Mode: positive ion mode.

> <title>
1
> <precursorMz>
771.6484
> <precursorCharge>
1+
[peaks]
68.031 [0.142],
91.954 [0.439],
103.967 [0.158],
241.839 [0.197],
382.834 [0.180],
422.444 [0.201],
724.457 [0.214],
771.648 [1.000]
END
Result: Ion formula C47H88NaO6+; adduct and structure open. This ion alone may not settle the call. Much of the strong signal is not assigned to this ion. Retention 1176 s. Collision energy 27.5.

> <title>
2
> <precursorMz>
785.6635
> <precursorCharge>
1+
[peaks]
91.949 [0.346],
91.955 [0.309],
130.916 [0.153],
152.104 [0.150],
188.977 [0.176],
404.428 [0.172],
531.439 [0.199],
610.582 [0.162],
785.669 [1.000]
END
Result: Tentative composition C48H90NaO6+. This ion alone may not settle the call. Retention 1191 s. Collision energy 27.5.

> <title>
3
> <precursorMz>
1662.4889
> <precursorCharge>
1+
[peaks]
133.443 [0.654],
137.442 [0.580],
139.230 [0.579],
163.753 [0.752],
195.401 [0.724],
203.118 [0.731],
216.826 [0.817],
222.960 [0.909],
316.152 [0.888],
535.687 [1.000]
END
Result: Ion formula C106H197O12+; adduct and structure open. This ion alone may not settle the call. Much of the strong signal is not assigned to this ion. Retention 1242 s. Collision energy 27.5.

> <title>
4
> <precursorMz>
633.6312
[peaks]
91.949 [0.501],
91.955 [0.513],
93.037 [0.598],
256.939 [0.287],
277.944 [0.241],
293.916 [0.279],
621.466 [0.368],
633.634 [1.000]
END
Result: Reads as inorganic or metal-containing ion. Retention 1243 s. Collision energy 27.5.

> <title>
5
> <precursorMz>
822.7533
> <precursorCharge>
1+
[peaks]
71.086 [0.217] [C5H11+],
81.070 [0.359] [C6H9+],
83.086 [0.271] [C6H11+],
83.896 [0.198],
91.951 [1.000],
95.086 [0.281] [C7H11+],
97.101 [0.199] [C7H13+],
223.228 [0.215],
549.488 [0.449] [C35H65O4+],
550.494 [0.811],
551.505 [0.436] [C35H67O4+],
552.505 [0.456] [C34H66NO4+]
END
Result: Ion formula C51H100NO6+; adduct and structure open. Class: Glycerolipids. Retention 1255 s. Collision energy 27.5.

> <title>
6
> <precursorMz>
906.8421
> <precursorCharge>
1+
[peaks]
65.922 [0.182],
67.054 [0.251] [C5H7+],
71.086 [0.420] [C5H11+],
78.904 [0.180],
81.070 [0.399] [C6H9+],
83.086 [0.401] [C6H11+],
85.101 [0.298] [C6H13+],
89.073 [0.167],
91.954 [0.403],
95.086 [0.570] [C7H11+],
97.102 [0.271] [C7H13+],
109.101 [0.434] [C8H13+],
109.845 [0.185],
111.117 [0.390] [C8H15+],
121.102 [0.286] [C9H13+],
123.117 [0.393] [C9H15+],
213.793 [0.172],
265.254 [0.240] [C18H33O+],
323.358 [0.201],
455.511 [0.186],
601.647 [0.207],
605.555 [1.000] [C39H73O4+],
607.565 [0.564] [C39H75O4+],
633.584 [0.211] [C41H77O4+],
635.598 [0.430] [C41H79O4+],
640.071 [0.198]
END
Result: Tentative composition C57H112NO6+. Class: Glycerolipids. Retention 1310 s. Collision energy 27.5.

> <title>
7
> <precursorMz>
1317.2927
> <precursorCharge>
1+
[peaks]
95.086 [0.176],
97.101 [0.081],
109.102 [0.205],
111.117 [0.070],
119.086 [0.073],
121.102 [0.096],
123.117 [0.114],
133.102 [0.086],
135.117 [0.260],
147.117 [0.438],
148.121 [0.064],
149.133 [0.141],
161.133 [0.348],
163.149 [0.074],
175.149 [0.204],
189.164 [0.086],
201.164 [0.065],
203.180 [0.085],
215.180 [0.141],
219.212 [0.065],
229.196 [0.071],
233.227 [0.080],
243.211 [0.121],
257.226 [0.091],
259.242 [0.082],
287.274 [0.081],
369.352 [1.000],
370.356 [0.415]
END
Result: No annotation. Retention 1310 s. Collision energy 27.5.

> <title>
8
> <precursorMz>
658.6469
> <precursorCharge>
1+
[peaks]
67.054 [0.099] [C5H7+],
81.070 [1.000] [C6H9+],
83.086 [0.072] [C6H11+],
91.948 [0.077],
91.954 [0.135],
93.070 [0.076] [C7H9+],
95.086 [0.259] [C7H11+],
97.101 [0.086] [C7H13+],
107.086 [0.118] [C8H11+],
109.102 [0.200] [C8H13+],
111.117 [0.055] [C8H15+],
121.102 [0.084] [C9H13+],
123.117 [0.085] [C9H15+],
133.101 [0.057] [C10H13+],
135.117 [0.099] [C10H15+],
137.133 [0.065] [C10H17+],
147.118 [0.056] [C11H15+],
149.133 [0.068] [C11H17+],
161.133 [0.084] [C12H17+],
165.166 [0.051] [C12H21+],
175.149 [0.051] [C13H19+],
214.254 [0.058] [C14H32N+],
237.186 [0.120] [C15H25O2+],
243.210 [0.053] [C18H27+],
369.353 [0.148],
370.370 [0.733] [C23H48NO2+],
382.370 [0.236] [C24H48NO2+],
658.651 [0.091] [C44H84NO2+ (precursor)]
END
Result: Tentative composition C44H84NO2+. This spectrum alone may not be enough to confirm it. Retention 1310 s. Collision energy 27.5.

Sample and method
Instrument: Thermo Q Exactive Orbitrap
Sample metadata: run type: blank
Project: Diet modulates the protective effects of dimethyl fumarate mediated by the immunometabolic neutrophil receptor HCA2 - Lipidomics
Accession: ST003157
